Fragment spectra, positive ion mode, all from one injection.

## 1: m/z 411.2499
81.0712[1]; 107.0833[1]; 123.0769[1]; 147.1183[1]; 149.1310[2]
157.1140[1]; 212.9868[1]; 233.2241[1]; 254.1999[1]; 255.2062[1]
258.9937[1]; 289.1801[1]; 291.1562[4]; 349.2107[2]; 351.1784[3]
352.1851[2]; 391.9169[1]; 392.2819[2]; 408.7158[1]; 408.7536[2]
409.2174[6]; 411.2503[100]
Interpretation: Tentative composition C24H36NaO4+. A better scan would help confirm this. Observed at 311 s.

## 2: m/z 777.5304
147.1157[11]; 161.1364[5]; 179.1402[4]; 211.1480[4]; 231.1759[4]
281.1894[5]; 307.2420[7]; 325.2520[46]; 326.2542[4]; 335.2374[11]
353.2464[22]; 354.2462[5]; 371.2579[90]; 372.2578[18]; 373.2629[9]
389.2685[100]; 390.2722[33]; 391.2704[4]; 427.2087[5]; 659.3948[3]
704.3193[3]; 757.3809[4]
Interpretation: The ion is C48H73O8+. Observed at 312 s.

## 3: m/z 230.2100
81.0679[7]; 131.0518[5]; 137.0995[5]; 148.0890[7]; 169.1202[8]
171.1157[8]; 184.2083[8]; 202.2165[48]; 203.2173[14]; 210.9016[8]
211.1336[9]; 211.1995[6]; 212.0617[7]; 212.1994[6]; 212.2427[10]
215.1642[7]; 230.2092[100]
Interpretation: Precursor loses H2O to 212.1994. Observed at 314 s.

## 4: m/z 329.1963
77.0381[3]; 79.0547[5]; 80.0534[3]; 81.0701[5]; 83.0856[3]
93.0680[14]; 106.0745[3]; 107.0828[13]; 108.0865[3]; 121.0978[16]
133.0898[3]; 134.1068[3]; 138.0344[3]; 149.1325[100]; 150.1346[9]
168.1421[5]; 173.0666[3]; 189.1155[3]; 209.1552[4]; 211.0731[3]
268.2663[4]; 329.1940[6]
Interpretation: Tentative composition C17H29O6+. A better scan would help confirm this. (p = 0.71). Observed at 317 s.
Peaks: m/z 79.0547 C6H7+; m/z 81.0701 C6H9+; m/z 149.1325 C11H17+ loss of C6H12O6; m/z 329.1940 C17H29O6+ (precursor)

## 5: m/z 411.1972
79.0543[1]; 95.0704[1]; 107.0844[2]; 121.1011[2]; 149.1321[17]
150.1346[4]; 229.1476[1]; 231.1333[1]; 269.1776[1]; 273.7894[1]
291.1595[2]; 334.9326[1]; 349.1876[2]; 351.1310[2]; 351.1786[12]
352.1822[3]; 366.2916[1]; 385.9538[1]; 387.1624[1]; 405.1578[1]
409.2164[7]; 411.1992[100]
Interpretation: Tentative composition C19H32NaO8+. A better scan would help confirm this. (p = 0.87). Observed at 319 s.
Peaks: m/z 79.0543 C6H7+; m/z 107.0844 C8H11+; m/z 121.1011 C9H13+; m/z 149.1321 C11H17+; m/z 351.1786 C19H27O6+ loss of H5NaO2; m/z 411.1992 C19H32NaO8+ (precursor)

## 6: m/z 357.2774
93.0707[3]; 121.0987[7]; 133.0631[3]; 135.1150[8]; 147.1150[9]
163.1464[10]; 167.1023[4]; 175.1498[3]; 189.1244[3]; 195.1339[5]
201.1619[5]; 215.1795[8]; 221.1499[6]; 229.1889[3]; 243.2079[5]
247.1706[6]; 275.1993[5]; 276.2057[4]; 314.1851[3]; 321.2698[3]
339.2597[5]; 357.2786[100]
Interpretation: The ion is C24H37O2+. A better scan would help confirm this. Observed at 320 s.

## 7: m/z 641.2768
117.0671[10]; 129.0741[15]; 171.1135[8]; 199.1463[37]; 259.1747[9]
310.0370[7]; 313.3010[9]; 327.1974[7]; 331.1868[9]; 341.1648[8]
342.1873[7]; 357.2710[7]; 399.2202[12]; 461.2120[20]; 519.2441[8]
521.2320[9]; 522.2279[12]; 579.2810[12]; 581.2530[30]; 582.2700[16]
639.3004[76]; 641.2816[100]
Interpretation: Precursor loses C6H12O6 to 461.2120. Observed at 320 s.

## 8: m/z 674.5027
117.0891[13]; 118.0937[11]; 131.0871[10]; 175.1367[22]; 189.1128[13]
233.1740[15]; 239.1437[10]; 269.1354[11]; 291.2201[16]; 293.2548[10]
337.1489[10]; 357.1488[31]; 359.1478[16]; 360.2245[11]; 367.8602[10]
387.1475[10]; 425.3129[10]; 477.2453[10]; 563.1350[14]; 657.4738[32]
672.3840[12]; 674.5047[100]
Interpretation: Tentative composition C33H72NO12+. A better scan would help confirm this. Observed at 321 s.

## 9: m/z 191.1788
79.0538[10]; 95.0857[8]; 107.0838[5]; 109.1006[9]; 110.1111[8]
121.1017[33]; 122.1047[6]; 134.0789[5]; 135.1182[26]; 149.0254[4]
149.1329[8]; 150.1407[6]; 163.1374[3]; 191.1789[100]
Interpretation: Tentative composition C14H23+. Possibly formed in the source. (p = 0.58). Observed at 322 s.
Peaks: m/z 79.0538 C6H7+ loss of C8H16; m/z 95.0857 C7H11+ loss of C7H12; m/z 109.1006 C8H13+ loss of C6H10; m/z 121.1017 C9H13+ loss of C5H10; m/z 149.1329 C11H17+ loss of C3H6; m/z 191.1789 C14H23+ (precursor)

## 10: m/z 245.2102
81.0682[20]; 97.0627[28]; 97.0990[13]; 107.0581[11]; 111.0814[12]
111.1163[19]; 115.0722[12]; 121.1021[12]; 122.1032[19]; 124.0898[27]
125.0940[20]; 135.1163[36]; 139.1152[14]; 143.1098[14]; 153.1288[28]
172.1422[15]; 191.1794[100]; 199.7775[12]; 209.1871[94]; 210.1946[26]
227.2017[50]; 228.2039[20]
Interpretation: The ion is C14H29O3+. Another ion of the same compound would help confirm this. Observed at 323 s.

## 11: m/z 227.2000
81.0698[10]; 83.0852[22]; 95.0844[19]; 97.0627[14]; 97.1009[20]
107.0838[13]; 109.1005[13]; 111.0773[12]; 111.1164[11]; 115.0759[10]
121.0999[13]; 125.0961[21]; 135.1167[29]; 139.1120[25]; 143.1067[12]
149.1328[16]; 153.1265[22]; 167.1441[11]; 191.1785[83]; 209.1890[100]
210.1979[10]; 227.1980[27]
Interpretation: Tentatively delta-Tetradecalactone, CCCCCCCCCC1CCCC(=O)O1 or a related isomer (C14H26O2, [M+H]+). (p = 0.51). Observed at 324 s.
Peaks: m/z 81.0698 C6H9+ loss of C8H18O2; m/z 83.0852 C6H11+ loss of C8H16O2; m/z 95.0844 C7H11+ loss of C7H16O2; m/z 97.1009 C7H13+ loss of C7H14O2; m/z 109.1005 C8H13+ loss of C6H14O2; m/z 111.1164 C8H15+ loss of C6H12O2; m/z 115.0759 C6H11O2+ loss of C8H16; m/z 121.0999 C9H13+ loss of C5H14O2; m/z 125.0961 C8H13O+ loss of C6H14O; m/z 139.1120 C9H15O+ loss of C5H12O; m/z 143.1067 C8H15O2+ loss of C6H12; m/z 149.1328 C11H17+ loss of C3H10O2; m/z 153.1265 C10H17O+ loss of C4H10O; m/z 191.1785 C14H23+ loss of 2 H2O; m/z 209.1890 C14H25O+ loss of H2O; m/z 227.1980 C14H27O2+ (precursor)
Chance of each structure for C14H26O2 [M+H]+: delta-Tetradecalactone, CCCCCCCCCC1CCCC(=O)O1: 0.36; gamma-Tetradecalactone, CCCCCCCCCCC1CCC(=O)O1: 0.07; 8-heptyloxocan-2-one, CCCCCCCC1CCCCCC(=O)O1: 0.04; none of these: 0.53

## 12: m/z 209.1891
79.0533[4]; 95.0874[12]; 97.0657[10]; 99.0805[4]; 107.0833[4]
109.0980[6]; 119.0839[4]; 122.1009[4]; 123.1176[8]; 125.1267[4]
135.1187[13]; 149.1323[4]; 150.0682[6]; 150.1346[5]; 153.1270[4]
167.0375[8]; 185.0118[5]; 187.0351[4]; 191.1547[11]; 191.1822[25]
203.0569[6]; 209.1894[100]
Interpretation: The ion is C14H25O+. A better scan would help confirm this. Observed at 324 s.

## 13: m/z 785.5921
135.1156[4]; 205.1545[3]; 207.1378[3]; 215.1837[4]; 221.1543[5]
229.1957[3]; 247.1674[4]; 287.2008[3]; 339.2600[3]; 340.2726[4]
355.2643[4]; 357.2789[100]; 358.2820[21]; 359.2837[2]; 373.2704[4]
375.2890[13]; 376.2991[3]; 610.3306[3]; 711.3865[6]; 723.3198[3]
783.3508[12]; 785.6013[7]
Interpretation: The ion is C48H81O8+. Observed at 325 s.

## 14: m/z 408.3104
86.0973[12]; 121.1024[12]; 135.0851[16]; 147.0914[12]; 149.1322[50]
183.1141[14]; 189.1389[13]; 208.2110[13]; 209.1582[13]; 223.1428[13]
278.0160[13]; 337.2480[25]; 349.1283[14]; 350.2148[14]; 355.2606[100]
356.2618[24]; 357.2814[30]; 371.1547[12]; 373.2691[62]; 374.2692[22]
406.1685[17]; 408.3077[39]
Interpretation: The ion is C24H42NO4+. Observed at 327 s.

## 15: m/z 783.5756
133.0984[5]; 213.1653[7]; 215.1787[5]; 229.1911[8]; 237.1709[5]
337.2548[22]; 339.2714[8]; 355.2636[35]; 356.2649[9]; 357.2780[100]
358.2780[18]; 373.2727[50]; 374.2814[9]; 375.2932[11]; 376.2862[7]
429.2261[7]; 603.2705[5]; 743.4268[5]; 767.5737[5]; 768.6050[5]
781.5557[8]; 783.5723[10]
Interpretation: Tentative composition C48H79O8+. A better scan would help confirm this. (p = 0.73). Observed at 327 s.
Peaks: m/z 215.1787 C16H23+; m/z 357.2780 C24H37O2+; m/z 373.2727 C24H37O3+; m/z 429.2261 C25H33O6+; m/z 783.5723 C48H79O8+ (precursor)
Chance of each structure for C48H78O8 [M+H]+: CC(CCC(=O)OC1CCC2(C)C(C1)CC(O)C1C2CC(O)C2(C)C(C(C)CCC(=O)O)CCC12)C1CCC2C3CCC4CC(O)CCC4(C)C3CC(O)C12C: 0.13; CC(CCC(=O)O)C1CCC2C3C(O)CC4CC(OC(=O)CCC(C)C5CCC6C7C(O)CC8CC(O)CCC8(C)C7CC(O)C56C)CCC4(C)C3CCC12C: 0.07; CC(CCC(=O)OC1CCC2(C)C(C1)CC(O)C1C2CC(O)C2(C)C(C(C)CCC(=O)O)CCC12)C1CCC2C3C(O)CC4CC(O)CCC4(C)C3CCC12C: 0.03; none of these: 0.77

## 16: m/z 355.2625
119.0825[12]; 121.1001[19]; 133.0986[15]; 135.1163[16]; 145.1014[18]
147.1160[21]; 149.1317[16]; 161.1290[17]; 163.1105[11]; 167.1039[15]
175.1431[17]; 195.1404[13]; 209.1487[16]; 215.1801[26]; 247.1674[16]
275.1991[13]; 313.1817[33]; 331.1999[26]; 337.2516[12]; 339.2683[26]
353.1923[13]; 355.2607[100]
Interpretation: The ion is C24H35O2+. Observed at 327 s.

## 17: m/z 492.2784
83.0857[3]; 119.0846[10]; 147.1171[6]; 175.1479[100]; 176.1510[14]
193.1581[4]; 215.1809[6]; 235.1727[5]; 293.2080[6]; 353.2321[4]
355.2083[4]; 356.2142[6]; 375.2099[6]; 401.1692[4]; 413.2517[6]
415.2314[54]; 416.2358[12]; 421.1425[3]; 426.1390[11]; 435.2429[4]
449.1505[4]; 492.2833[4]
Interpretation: Likely formula C23H38O10 ([M+NH4]+, ion C23H42NO10+). A better scan would help confirm this. (p = 0.87). Observed at 331 s.
Peaks: m/z 119.0846 C9H11+; m/z 147.1171 C11H15+; m/z 175.1479 C13H19+; m/z 193.1581 C13H21O+; m/z 413.2517 C22H37O7+ loss of CH5NO3; m/z 415.2314 C21H35O8+ loss of C2H7NO2; m/z 492.2833 C23H42NO10+ (precursor)

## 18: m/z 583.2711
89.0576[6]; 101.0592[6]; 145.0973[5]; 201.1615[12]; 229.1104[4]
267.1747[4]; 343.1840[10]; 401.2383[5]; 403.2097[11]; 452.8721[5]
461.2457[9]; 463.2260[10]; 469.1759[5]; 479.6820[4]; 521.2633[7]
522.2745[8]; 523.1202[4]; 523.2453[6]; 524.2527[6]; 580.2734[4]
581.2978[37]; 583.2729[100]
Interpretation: Tentative composition C27H44NaO12+. A better scan would help confirm this. Observed at 331 s.

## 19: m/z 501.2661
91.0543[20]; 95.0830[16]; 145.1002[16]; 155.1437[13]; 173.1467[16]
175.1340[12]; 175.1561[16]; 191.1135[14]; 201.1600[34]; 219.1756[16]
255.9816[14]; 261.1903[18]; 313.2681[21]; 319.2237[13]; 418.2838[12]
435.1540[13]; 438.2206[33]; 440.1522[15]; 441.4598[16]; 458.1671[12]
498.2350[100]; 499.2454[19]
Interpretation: Fragments with one fitting formula: 145.1002 C11H13+, 91.0543 C7H7+. Commonly read as 91.0543 (benzyl or tropylium), though other structures fit. Observed at 332 s.

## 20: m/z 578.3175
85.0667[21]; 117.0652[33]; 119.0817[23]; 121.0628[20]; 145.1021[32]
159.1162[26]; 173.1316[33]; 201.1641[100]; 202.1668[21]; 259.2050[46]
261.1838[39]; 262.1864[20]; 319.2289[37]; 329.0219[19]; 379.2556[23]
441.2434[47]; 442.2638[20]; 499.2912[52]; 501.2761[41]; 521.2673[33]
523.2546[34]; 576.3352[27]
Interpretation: Tentative composition C27H48NO12+. A better scan would help confirm this. Observed at 333 s.

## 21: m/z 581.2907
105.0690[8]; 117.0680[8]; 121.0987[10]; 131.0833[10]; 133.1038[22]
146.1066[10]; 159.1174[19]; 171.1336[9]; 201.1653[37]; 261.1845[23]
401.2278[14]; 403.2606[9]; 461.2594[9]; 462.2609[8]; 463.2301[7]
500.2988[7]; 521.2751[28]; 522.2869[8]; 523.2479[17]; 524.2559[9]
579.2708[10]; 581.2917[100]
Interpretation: Tentative composition C28H46NaO11+. A better scan would help confirm this. Observed at 335 s.

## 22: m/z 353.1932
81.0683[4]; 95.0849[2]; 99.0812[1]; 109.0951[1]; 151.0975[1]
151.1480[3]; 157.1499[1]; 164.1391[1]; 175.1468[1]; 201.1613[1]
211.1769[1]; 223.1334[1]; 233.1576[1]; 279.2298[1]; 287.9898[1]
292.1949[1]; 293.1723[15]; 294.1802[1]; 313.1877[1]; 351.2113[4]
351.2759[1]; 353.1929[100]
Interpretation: Tentative composition C17H30NaO6+. A better scan would help confirm this. Observed at 337 s.

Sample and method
Source: Homo sapiens
MS platform: maXis impact HD
Extract: 90% ethanol-water
Material: stool (fecal swab)
Method: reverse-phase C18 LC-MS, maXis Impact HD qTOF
Project: American Gut Phase 1 - Metabolomics
Keywords: human, stool, fecal, metabolome
